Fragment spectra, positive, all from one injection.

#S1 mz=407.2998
57.034,"1000"[C3H5O+] 59.050,"305"[C3H7O+] 81.070,"50"[C6H9+] 99.081,"121"[C6H11O+]
115.076,"96"[C6H11O2+] 117.091,"51"[C6H13O2+] 157.123,"77"[C9H17O2+] 220.207,"88"
271.762,"38" 303.323,"74"
Assignment: [M+H]+ of C21H42O7; a weak lead is C=CCOCC(C)OCC(C)OCC(C)OCC(C)OCC(C)OCC(C)O or something close to it. RT = 4.1 min.
Ranked candidates: C=CCOCC(C)OCC(C)OCC(C)OCC(C)OCC(C)OCC(C)O as [M+H]+ 42%; PPG (7), CC(O)COC(C)COC(C)COC(C)COC(C)COC(C)COC(C)CO as [M+H-H2O]+ 9%; other 49%

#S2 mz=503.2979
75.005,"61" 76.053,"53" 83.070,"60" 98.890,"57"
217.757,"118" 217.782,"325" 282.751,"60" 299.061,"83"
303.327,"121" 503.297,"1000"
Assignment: Ion formula probably C24H48KO8+. Another ion of the same compound would help confirm this. RT = 4.5 min

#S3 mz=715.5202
57.034,"109"[C3H5O+] 59.050,"1000"[C3H7O+] 117.091,"157"[C6H13O2+] 303.333,"93"
449.871,"30" 612.230,"28"
Assignment: Likely PPG (12), CC(O)COC(C)COC(C)COC(C)COC(C)COC(C)COC(C)COC(C)COC(C)COC(C)COC(C)COC(C)CO (C36H74O13, [M+H]+). Class: Organooxygen compounds. RT = 4.6 min.
Ranked candidates for C36H74O13 [M+H]+: PPG (12), CC(O)COC(C)COC(C)COC(C)COC(C)COC(C)COC(C)COC(C)COC(C)COC(C)COC(C)COC(C)CO 88%; other 12%

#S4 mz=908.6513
84.071,"66" 89.060,"1000"[C4H9O2+] 106.957,"54" 117.091,"156"[C6H13O2+]
133.086,"258"[C6H13O3+] 177.112,"161"[C8H17O4+] 303.343,"196" 305.966,"60"
405.786,"60"
Assignment: Likely formula C44H90O17 ([M+NH4]+, ion C44H94NO17+). Class: Organooxygen compounds. RT = 4.7 min.
Ranked candidates for C44H90O17 [M+NH4]+: CCCCCCCCCCCCOCCOCCOCCOCCOCCOCCOCCOCCOCCOCCOCCOCCOCCOCCOCCOCCO 30%; other 70%

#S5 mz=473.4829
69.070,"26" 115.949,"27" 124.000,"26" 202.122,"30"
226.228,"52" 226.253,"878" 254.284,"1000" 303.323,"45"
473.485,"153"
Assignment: Candidate ion formulas, none certain: C32H61N2+ (score 0.89, explains 69%). Top candidate: [M+H]+ of C32H60N2. Under C32H61N2+: main product ions: 254.284 C17H36N+, 226.253 C15H32N+. RT = 4.8 min

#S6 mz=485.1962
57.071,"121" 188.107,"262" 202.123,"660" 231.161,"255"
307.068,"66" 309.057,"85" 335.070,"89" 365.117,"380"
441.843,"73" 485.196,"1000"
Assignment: Small ions: 57.071 C4H9+. RT = 4.8 min

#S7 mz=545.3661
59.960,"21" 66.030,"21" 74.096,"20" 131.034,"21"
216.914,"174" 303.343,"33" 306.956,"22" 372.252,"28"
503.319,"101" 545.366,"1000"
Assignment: Composition C27H54NaO9+; not identified further. Another ion of the same compound would help confirm this. RT = 4.9 min

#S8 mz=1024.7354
87.044,"80"[C4H7O2+] 89.060,"1000"[C4H9O2+] 91.002,"40" 133.086,"170"[C6H13O3+]
175.133,"45"[C9H19O3+] 177.111,"125" 218.030,"156"[C7H8NO7+] 273.118,"37"
338.283,"38" 455.423,"44"
Assignment: Likely formula C50H102O19 ([M+NH4]+, ion C50H106NO19+). This scan alone may not settle the call. RT = 5.0 min.
Ranked candidates for C50H102O19 [M+NH4]+: CCCCCCCCCCCCCCOCCOCCOCCOCCOCCOCCOCCOCCOCCOCCOCCOCCOCCOCCOCCOCCOCCOCCO 24%; other 76%

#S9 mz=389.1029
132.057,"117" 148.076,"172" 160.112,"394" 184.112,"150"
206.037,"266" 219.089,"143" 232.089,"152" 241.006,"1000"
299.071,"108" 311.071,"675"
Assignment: Small ions: 160.112 C11H14N+. RT = 5.0 min

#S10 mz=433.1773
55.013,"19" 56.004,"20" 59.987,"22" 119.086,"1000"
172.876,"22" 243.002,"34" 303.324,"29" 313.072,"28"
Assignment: Candidate ion formulas, none certain: C23H30O6P+ (score 0.27, explains 56%). Small ions: 119.086 C9H11+. RT = 5.1 min

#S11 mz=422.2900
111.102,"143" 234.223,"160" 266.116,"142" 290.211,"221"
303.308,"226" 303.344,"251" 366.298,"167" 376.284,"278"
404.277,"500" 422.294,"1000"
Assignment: Ion formula probably C24H40NO5+. RT = 5.2 min

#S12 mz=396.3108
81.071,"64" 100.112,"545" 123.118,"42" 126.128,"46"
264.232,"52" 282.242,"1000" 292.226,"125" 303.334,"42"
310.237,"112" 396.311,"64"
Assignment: Composition C23H42NO4+; not identified further. RT = 5.4 min

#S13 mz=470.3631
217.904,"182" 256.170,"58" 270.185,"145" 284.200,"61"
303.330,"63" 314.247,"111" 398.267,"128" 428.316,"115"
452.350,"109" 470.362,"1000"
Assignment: Ion formula probably C30H48NO3+. Another ion of the same compound would help confirm this. RT = 5.4 min

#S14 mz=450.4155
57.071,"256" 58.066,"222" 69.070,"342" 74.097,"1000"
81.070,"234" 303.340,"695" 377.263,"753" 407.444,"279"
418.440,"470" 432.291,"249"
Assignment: Small ions: 81.070 C6H9+, 74.097 C4H12N+, 69.070 C5H9+, 57.071 C4H9+. RT = 5.4 min

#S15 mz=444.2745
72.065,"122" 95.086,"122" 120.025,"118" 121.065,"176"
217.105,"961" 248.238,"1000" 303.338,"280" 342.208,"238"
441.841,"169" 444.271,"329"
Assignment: Small ions: 121.065 C8H9O+, 95.086 C7H11+. RT = 5.5 min

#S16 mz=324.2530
55.055,"85"[C4H7+] 87.081,"223"[C5H11O+] 192.174,"134" 198.112,"70"[C10H16NO3+]
219.170,"73" 238.145,"157"[C13H20NO3+] 238.179,"65" 250.180,"79"[C15H24NO2+]
292.227,"283" 324.253,"1000"[C19H34NO3+ (precursor)]
Assignment: Composition C19H34NO3+; not identified further. RT = 5.5 min

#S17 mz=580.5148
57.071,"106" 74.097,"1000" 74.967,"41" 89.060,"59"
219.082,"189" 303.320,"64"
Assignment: Small ions: 89.060 C4H9O2+, 74.097 C4H12N+. RT = 5.9 min

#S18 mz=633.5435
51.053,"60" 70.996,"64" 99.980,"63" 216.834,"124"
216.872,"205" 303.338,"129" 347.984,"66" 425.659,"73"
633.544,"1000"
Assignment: Reads as inorganic or metal-containing ion. RT = 6.7 min

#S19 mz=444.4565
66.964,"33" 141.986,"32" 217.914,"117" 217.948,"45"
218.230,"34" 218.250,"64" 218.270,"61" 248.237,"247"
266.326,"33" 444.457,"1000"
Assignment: Ion formula probably C31H58N+. RT = 7.0 min

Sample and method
Source: Staphylococcus
MS platform: Q Exactive HF
Preparation in this study: Butanol extraction of culture supernatant; LC-MS/MS on Q Exactive HF.
Title: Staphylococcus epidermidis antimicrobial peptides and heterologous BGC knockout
Keywords: Antimicrobial Peptides, Non-targeted Metabolomics
Accession: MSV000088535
